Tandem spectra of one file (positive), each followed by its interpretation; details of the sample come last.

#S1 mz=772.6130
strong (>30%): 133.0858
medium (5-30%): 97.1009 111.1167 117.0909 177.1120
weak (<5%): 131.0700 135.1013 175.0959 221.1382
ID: [M+NH4]+ of C40H82O12; a weak lead is CCCCCCCCCCCCCCCCCCOCCOCCOCCOCCOCCOCCOCCOCCOCCOCCOCCO or something close to it. Class: Organooxygen compounds. Eluted at 11.8 min.
Peak assignments: 97.1009 = C7H13+; 111.1167 = C8H15+; 117.0909 = C6H13O2+; 131.0700 = C6H11O3+; 133.0858 = C6H13O3+; 177.1120 = C8H17O4+
Structure candidates for C40H82O12 [M+NH4]+, most likely first: CCCCCCCCCCCCCCCCCCOCCOCCOCCOCCOCCOCCOCCOCCOCCOCCOCCO (0.59); none of these (0.41)

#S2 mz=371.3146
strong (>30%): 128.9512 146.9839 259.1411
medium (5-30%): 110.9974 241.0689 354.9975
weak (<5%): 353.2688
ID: Composition C22H43O4+; not identified further. This scan alone may not settle the call. Much of the strong signal is not assigned to this ion. Eluted at 11.9 min.

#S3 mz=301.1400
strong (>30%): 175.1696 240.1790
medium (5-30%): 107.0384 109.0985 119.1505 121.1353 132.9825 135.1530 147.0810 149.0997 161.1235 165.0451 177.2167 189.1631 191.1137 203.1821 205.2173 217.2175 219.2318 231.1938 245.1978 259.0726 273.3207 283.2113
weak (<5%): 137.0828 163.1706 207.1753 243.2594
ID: Ion formula probably C16H22NaO4+. This scan alone may not settle the call. Eluted at 12.0 min.

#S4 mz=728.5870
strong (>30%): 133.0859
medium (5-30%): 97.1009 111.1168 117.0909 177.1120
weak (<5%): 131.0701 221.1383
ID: [M+NH4]+ of C38H78O11; a weak lead is CCCCCCCCCCCCCCCCCCOCCOCCOCCOCCOCCOCCOCCOCCOCCOCCO or something close to it. Class: Organooxygen compounds. Eluted at 12.1 min.
Peak assignments: 97.1009 = C7H13+; 111.1168 = C8H15+; 117.0909 = C6H13O2+; 131.0701 = C6H11O3+
Structure candidates for C38H78O11 [M+NH4]+, most likely first: CCCCCCCCCCCCCCCCCCOCCOCCOCCOCCOCCOCCOCCOCCOCCOCCO (0.63); none of these (0.37)

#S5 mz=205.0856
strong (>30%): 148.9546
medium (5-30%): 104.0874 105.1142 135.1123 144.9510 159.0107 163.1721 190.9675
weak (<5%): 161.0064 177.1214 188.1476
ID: Ion formula probably C12H13O3+. This scan alone may not settle the call. Much of the strong signal is not assigned to this ion. Eluted at 12.2 min.

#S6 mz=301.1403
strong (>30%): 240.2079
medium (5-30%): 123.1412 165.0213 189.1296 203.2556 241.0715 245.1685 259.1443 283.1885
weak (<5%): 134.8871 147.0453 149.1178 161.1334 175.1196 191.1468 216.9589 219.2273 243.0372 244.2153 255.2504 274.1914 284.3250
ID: Composition C16H22NaO4+; not identified further. This scan alone may not settle the call. Eluted at 12.4 min.

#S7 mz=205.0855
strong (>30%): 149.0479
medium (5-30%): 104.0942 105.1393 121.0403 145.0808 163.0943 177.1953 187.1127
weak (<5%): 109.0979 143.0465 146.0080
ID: Ion formula probably C12H13O3+. This scan alone may not settle the call. Much of the strong signal is not assigned to this ion. Eluted at 12.5 min.

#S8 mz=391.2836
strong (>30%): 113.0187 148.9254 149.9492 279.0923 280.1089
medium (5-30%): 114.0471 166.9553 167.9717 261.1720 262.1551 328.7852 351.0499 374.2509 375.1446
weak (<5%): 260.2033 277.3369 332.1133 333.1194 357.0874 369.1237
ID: Ion formula probably C24H39O4+. This scan alone may not settle the call. Much of the strong signal is not assigned to this ion. Eluted at 12.9 min.

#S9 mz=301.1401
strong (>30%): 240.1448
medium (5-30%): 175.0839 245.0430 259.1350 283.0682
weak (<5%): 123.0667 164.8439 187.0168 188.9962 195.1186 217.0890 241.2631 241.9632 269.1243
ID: Composition C16H22NaO4+; not identified further. This ion alone may not settle the call. Eluted at 13.0 min.

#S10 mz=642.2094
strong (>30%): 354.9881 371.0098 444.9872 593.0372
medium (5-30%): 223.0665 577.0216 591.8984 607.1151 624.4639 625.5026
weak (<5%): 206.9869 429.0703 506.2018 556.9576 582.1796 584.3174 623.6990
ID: Reads as siloxane background ion. This scan alone may not settle the call. Eluted at 13.0 min.

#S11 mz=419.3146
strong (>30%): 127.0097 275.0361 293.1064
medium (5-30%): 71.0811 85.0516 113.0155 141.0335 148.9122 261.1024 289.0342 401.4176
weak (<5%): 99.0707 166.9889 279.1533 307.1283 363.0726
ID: Composition C26H43O4+; not identified further. This scan alone may not settle the call. Much of the strong signal is not assigned to this ion. Eluted at 13.3 min.

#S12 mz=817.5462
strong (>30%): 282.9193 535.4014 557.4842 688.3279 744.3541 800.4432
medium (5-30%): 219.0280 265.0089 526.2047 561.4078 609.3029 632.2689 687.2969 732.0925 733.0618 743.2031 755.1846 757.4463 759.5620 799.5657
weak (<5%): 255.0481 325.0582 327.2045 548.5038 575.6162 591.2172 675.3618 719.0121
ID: Ion formula probably C48H73N4O7+. This ion alone may not settle the call. Much of the strong signal is not assigned to this ion. Eluted at 13.5 min.

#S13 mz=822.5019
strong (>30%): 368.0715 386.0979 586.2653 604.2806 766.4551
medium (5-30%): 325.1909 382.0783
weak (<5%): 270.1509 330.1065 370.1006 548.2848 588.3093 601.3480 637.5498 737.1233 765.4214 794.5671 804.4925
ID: Ion C48H69N3NaO7+, likely [M+Na]+ of C48H69N3O7; structure open. This scan alone may not settle the call. Eluted at 13.5 min.
Peak assignments: 325.1909 = C20H25N2O2+; 382.0783 = C20H13N3NaO4+; 386.0979 = C18H16N3O7+; 588.3093 = C37H43NNaO4+
Structure candidates for C48H69N3O7 [M+Na]+, most likely first: CC(C)(C)c1cc(Cn2c(=O)n(Cc3cc(C(C)(C)C)c(O)c(C(C)(C)C)c3)c(=O)n(Cc3cc(C(C)(C)C)c(O)c(C(C)(C)CO)c3)c2=O)cc(C(C)(C)C)c1O (in silico) (0.05); CC(C)(C)c1cc(Cn2c(=O)n(Cc3cc(C(C)(C)C)c(O)c(C(C)(C)C)c3)c(=O)n(C(O)c3cc(C(C)(C)C)c(O)c(C(C)(C)C)c3)c2=O)cc(C(C)(C)C)c1O (in silico) (0.03); CC(C)(C)c1cc(Cn2c(=O)n(Cc3cc(C(C)(C)C)c(O)c(C(C)(C)C)c3)c(=O)n(Cc3cc(C(C)(C)C)c(O)c(C(C)(C)C)c3O)c2=O)cc(C(C)(C)C)c1O (in silico) (0.03); none of these (0.89)

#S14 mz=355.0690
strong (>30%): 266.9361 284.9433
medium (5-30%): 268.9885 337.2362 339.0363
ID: Reads as inorganic or metal-containing ion. This scan alone may not settle the call. Eluted at 13.6 min.

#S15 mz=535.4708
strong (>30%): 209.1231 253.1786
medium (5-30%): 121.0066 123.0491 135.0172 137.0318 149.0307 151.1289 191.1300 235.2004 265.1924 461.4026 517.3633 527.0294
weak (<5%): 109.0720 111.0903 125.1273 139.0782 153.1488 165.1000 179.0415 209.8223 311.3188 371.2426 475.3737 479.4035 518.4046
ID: Composition C34H63O4+; not identified further. This scan alone may not settle the call. Eluted at 13.6 min.

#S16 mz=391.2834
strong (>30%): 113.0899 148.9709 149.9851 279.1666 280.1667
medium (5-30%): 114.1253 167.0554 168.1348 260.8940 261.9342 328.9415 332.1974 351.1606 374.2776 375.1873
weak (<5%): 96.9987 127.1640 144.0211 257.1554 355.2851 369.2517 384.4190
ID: Ion formula probably C24H39O4+. This scan alone may not settle the call. Much of the strong signal is not assigned to this ion. Eluted at 13.7 min.

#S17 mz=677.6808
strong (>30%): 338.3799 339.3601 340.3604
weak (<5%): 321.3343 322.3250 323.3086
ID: Ion formula probably C44H87N2O2+. What was isolated is the M+2 isotope of that ion. Eluted at 13.8 min.

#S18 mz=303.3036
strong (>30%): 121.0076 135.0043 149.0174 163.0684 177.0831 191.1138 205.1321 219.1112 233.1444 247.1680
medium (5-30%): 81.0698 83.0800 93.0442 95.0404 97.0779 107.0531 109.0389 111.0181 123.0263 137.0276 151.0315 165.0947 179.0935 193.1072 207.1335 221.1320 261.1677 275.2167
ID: Composition C22H39+; not identified further. This scan alone may not settle the call. Much of the strong signal is not assigned to this ion. Eluted at 13.8 min.

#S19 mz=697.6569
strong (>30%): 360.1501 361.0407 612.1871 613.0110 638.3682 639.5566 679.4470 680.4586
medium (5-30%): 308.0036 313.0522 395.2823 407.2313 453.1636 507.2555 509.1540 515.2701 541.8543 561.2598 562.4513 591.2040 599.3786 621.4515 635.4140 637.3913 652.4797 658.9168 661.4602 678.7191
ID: Composition C44H86N2NaO2+; not identified further. This ion alone may not settle the call. Much of the strong signal is not assigned to this ion. Eluted at 13.9 min.

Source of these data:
Species: Homo sapiens
MS platform: LTQ Velos ETD
Sample metadata: method: lipidomics LC-MS/MS positive mode; material: cerebrospinal fluid; clinical group: undiagnosed disease patient or family member
Data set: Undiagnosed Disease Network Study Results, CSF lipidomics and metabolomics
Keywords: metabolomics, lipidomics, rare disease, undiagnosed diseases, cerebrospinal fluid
